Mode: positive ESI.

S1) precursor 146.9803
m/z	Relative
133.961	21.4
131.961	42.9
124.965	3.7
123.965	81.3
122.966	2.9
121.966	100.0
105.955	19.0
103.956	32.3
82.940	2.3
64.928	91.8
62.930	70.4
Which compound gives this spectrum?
Reads as inorganic or metal-containing ion. Confidence 0.80. Eluted at 9.1 min.

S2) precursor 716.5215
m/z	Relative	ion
578.527	2.4
577.520	11.0	C37H69O4+ (C2H6NO4P lost)
313.273	5.2	C19H37O3+
308.292	4.7
307.283	18.1
306.280	100.0	C20H36NO+
282.279	6.4	C18H36NO+
184.073	4.3	C5H15NO4P+
Which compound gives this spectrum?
C39H75NO8P+; most likely C39H74NO8P as [M+H]+. No structure assigned. Likely class: Glycerophospholipids. Confidence 0.97. Eluted at 8.1 min.
Ranked candidates for C39H74NO8P [M+H]+: LNAPE 16:0/N-18:2, CCCCCC=CCC=CCCCCCCCC(=O)NCCOP(=O)(O)OCC(O)COC(=O)CCCCCCCCCCCCCCC: 0.30; CCCCCC=CCC=CCCCCCCCC(=O)NCCOP(=O)(O)OCC(COCCCCCCCCCCCCCC)OC(C)=O: 0.08; CCCCCC=CCC=CCCCCCCCC(=O)NCCOP(=O)(O)OCC(COCCCCCCCCCCC(C)C)OC(=O)CC: 0.04; other: 0.58

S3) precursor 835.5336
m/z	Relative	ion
833.517	2.6
832.550	2.5
780.550	13.0
721.475	3.9
597.486	3.1
578.522	6.0
577.512	12.6
576.506	37.4
575.503	100.0	C37H67O4+
478.343	2.8
263.237	7.6	C18H31O+
239.239	5.9
207.997	4.3
184.074	23.8
146.982	5.2
137.133	2.6
109.102	3.4
107.086	3.8
95.086	5.3	C7H11+
Identity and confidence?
A weak lead: PI 34:2, C43H79O13P, [M+H]+. Confidence 0.56. Eluted at 8.6 min.

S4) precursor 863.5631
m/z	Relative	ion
806.575	7.4
623.506	4.2
605.555	13.0
604.539	39.9
603.535	100.0	C39H71O4+
603.471	4.3
602.523	12.8
601.526	20.3
502.333	3.5
341.303	4.0	C21H41O3+
337.272	4.6
283.021	10.7	C8H12O9P+
267.270	5.7
263.235	3.5
135.116	4.2	C10H15+
123.043	3.4
What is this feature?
C45H84O13P+; most likely C45H83O13P as [M+H]+. No structure assigned. Likely class: Glycerophospholipids. This scan alone may not settle the call. Confidence 0.91. Eluted at 7.8 min.

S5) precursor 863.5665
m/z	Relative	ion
747.485	5.3
605.535	8.9	C35H73O7+
604.539	49.7
603.537	100.0	C39H71O4+
602.525	14.5	C39H70O4+•
601.524	25.7
478.320	5.1
263.238	7.9
184.074	10.2
146.982	7.1
Annotation?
Probably PI 36:2, C45H83O13P, as [M+H]+. This ion alone may not settle the call. Confidence 0.88. Eluted at 7.6 min.

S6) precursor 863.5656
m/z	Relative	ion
808.595	5.9
807.571	6.5
806.570	11.0
781.562	4.1	C41H82O11P+ (C4H2O2 lost)
748.493	3.2
747.493	5.0	C43H72O8P+ (C2H12O5 lost)
623.501	4.5	C34H72O7P+
605.546	6.2
604.540	41.7
603.535	100.0	C39H71O4+
602.523	10.1
601.520	28.7	C39H69O4+
597.496	3.3
341.304	7.9	C21H41O3+
283.020	3.3
267.269	4.7	C18H35O+
263.240	5.1
184.075	4.7
146.981	4.6
123.118	3.4
109.102	4.3	C8H13+
95.088	7.4
What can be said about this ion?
A weak lead: PI 36:2, C45H83O13P, [M+H]+. This ion alone may not settle the call. Confidence 0.53. Eluted at 9.0 min.

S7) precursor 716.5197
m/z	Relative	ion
599.497	4.2
577.520	22.4	C37H69O4+ (C2H6NO4P lost)
575.501	6.2	C37H67O4+ (C2H8NO4P lost)
314.282	6.0
313.276	11.7	C22H35N+•
307.286	19.6
306.279	100.0	C20H36NO+
282.277	9.4
Best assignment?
C39H75NO8P+; most likely C39H74NO8P as [M+H]+. No structure assigned. Likely class: Glycerophospholipids. Confidence 0.96. Eluted at 7.5 min.
Ranked candidates for C39H74NO8P [M+H]+: LNAPE 16:0/N-18:2, CCCCCC=CCC=CCCCCCCCC(=O)NCCOP(=O)(O)OCC(O)COC(=O)CCCCCCCCCCCCCCC: 0.30; CCCCCC=CCC=CCCCCCCCC(=O)NCCOP(=O)(O)OCC(COCCCCCCCCCCCCCC)OC(C)=O: 0.08; CCCCCC=CCC=CCCCCCCCC(=O)NCCOP(=O)(O)OCC(COCCCCCCCCCCC(C)C)OC(=O)CC: 0.04; other: 0.58

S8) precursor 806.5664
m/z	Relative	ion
806.565	76.8	precursor
804.556	5.3
750.509	5.8
749.503	12.8
748.500	27.1	C41H74NaO8P+•
747.497	49.2
745.478	5.7
708.561	3.7
626.522	3.9
625.518	12.0
624.504	30.0
623.503	66.7
621.492	7.6
602.523	13.9
601.518	21.5
504.346	4.7	C26H51NO6P+
502.328	6.1
467.251	4.1
206.018	5.3	C4H10NNaO5P+
184.073	15.2
146.982	100.0	C2H5NaO4P+
86.096	12.7	C5H12N+
What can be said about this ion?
Ion formula probably C44H82NNaO8P+. Likely class: Glycerophospholipids. Confidence 0.74. Eluted at 8.8 min.

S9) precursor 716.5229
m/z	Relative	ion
578.521	6.8
577.515	12.2
314.273	3.6
313.273	5.4	C19H37O3+
308.294	6.3	C20H38NO+
307.284	16.6
306.279	100.0	C20H36NO+
282.281	8.5
184.073	8.8	C5H15NO4P+
Identity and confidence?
C39H75NO8P+; most likely C39H74NO8P as [M+H]+. No structure assigned. Likely class: Glycerophospholipids. Confidence 0.97. Eluted at 7.7 min.
Ranked candidates for C39H74NO8P [M+H]+: LNAPE 16:0/N-18:2, CCCCCC=CCC=CCCCCCCCC(=O)NCCOP(=O)(O)OCC(O)COC(=O)CCCCCCCCCCCCCCC: 0.30; CCCCCC=CCC=CCCCCCCCC(=O)NCCOP(=O)(O)OCC(COCCCCCCCCCCCCCC)OC(C)=O: 0.08; CCCCCC=CCC=CCCCCCCCC(=O)NCCOP(=O)(O)OCC(COCCCCCCCCCCC(C)C)OC(=O)CC: 0.04; other: 0.58

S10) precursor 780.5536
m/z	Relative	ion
780.556	15.2	precursor
722.485	4.8
721.476	10.7	C39H71NaO8P+ (C3H9N lost)
598.476	3.4
597.486	12.5
576.504	3.7
575.505	5.3	C37H67O4+
185.075	5.1
184.073	100.0
146.983	13.4	C2H5NaO4P+
What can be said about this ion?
Ion formula probably C42H80NNaO8P+. Likely class: Glycerophospholipids. Confidence 0.62. Eluted at 7.3 min.

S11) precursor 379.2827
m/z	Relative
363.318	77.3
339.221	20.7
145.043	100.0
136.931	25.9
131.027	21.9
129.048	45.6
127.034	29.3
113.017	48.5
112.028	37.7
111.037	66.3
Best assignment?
Composition C21H40NaO4+; not identified further. This ion alone may not settle the call. Much of the strong signal is not assigned to this ion. Eluted at 8.6 min.

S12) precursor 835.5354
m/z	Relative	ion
780.541	6.2
578.515	4.2
577.513	13.1
576.506	26.1
575.502	100.0	C37H67O4+
313.270	5.8
239.239	6.1
226.949	4.5
185.074	5.2
184.072	23.8	C9H12O4+•
123.116	5.6
81.068	4.5
Annotation?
Probably PI 34:2, C43H79O13P, as [M+H]+. This ion alone may not settle the call. Confidence 0.84. Eluted at 7.5 min.

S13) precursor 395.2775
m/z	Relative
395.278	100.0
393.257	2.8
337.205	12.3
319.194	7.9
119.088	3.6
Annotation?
Ion formula probably C21H40NaO5+. This ion alone may not settle the call. Eluted at 7.5 min.

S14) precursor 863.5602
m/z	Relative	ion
807.567	4.0
806.584	4.6
747.487	3.9
605.543	18.5
604.539	30.4
603.535	100.0	C39H71O4+
602.516	14.4
601.519	17.6	C39H69O4+
283.017	7.5	C15H8O4P+
184.072	7.6
146.979	5.0
109.101	4.2	C8H13+
What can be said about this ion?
C45H84O13P+; most likely C45H83O13P as [M+H]+. No structure assigned. Confidence 0.78. Eluted at 7.9 min.

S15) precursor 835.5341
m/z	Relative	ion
780.561	4.0
597.491	4.4
577.512	17.8
576.511	47.5	C37H68O4+•
575.503	100.0	C37H67O4+
502.324	4.7
313.271	4.0
263.238	3.6
239.238	3.7
184.074	28.1	C9H12O4+•
146.982	8.2
95.085	5.8	C7H11+
Best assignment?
A weak lead: PI 34:2, C43H79O13P, [M+H]+. Confidence 0.56. Eluted at 8.0 min.

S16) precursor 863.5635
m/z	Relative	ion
806.567	9.1
605.543	14.8
604.540	51.7	C39H72O4+•
603.534	100.0	C39H71O4+
602.523	10.2
601.516	18.7
502.316	4.1
283.019	11.5
264.241	5.6
263.241	4.9
184.073	7.3
135.115	5.8
123.118	4.2
109.103	10.0
83.084	5.0
Best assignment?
C45H84O13P+; most likely C45H83O13P as [M+H]+. No structure assigned. Likely class: Glycerophospholipids. This scan alone may not settle the call. Confidence 0.90. Eluted at 7.7 min.

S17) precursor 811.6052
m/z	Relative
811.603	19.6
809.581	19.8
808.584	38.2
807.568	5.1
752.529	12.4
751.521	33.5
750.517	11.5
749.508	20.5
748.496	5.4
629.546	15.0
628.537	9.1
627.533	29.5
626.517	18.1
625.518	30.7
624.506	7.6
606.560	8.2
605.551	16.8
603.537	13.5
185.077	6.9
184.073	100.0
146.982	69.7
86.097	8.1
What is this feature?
Ion formula probably C44H86NNaO8P+. The selected precursor is its M+1 isotope peak. Confidence 0.65. Eluted at 9.2 min.

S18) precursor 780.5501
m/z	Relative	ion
780.549	10.9	precursor
722.487	2.5
721.479	6.6	C39H71NaO8P+ (C3H9N lost)
599.499	3.0
598.487	2.0
597.485	10.8
576.508	2.3
575.504	3.8
184.073	100.0
146.983	11.4	C2H5NaO4P+
137.138	2.2
86.095	2.0
Identity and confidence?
Ion formula probably C42H80NNaO8P+. Likely class: Glycerophospholipids. Confidence 0.62. Eluted at 7.1 min.

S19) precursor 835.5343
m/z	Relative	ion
780.586	8.6
780.546	9.4
577.509	22.6
576.502	38.0
575.503	100.0	C37H67O4+
263.235	5.2
239.242	7.1
184.074	22.2	C9H12O4+•
165.164	5.5	C12H21+
109.103	7.8
Which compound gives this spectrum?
A weak lead: PI 34:2, C43H79O13P, [M+H]+. Confidence 0.56. Eluted at 7.4 min.

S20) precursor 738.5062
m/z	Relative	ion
738.501	16.1	precursor
736.997	20.3
736.492	22.2
603.532	12.6	C37H72NaO4+ (C2H2NO4P lost)
601.517	5.3	C37H70NaO4+ (C2H4NO4P lost)
599.500	10.5	C37H68NaO4+ (C2H6NO4P lost)
435.236	6.7
434.239	23.0
433.234	91.3
415.230	6.0
337.272	7.9	C19H38NaO3+
313.274	8.3	C19H37O3+
309.299	14.9
308.296	73.7	C20H38NO+
307.281	8.4
306.280	100.0	C20H36NO+
195.005	5.4
186.079	5.2
185.080	5.9
184.074	65.4
164.009	6.7
120.966	8.4
Best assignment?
Composition C39H74NNaO8P+; not identified further. Likely class: Glycerophospholipids. This scan alone may not settle the call. Confidence 0.93. Eluted at 9.2 min.

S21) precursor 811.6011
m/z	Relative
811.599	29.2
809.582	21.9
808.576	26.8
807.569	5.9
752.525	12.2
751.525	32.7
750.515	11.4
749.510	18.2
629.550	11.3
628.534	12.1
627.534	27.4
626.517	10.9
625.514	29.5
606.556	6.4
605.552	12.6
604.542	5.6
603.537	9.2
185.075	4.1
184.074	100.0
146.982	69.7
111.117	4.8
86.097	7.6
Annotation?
Ion formula probably C44H86NNaO8P+. The selected precursor is its M+1 isotope peak. Confidence 0.71. Eluted at 9.2 min.

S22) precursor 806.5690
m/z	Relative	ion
806.565	92.4	precursor
804.551	4.7
749.494	7.2
748.495	31.2
747.493	65.9	C41H73NaO8P+ (C3H9N lost)
745.469	6.7
708.549	4.3
625.511	8.9
624.505	41.0
623.500	78.4
621.486	8.0
602.524	24.4
601.522	33.5	C42H67NO+•
502.324	4.2
465.239	6.8	C23H39NaO6P+
414.300	4.6	C26H40NO3+
206.020	7.8
184.075	26.1	C12H10NO+
164.994	5.2
146.981	100.0	C2H5NaO4P+
109.101	4.3	C8H13+
86.097	19.3	C5H12N+
What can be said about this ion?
Ion formula probably C44H82NNaO8P+. Likely class: Glycerophospholipids. Confidence 0.74. Eluted at 8.3 min.

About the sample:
Source given for the study: food metagenome
Acquired on: maXis
Method: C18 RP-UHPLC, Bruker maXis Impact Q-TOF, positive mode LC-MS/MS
Extract: ethanol
Material: food and beverage
Project: Global Foodomics dataset 3500
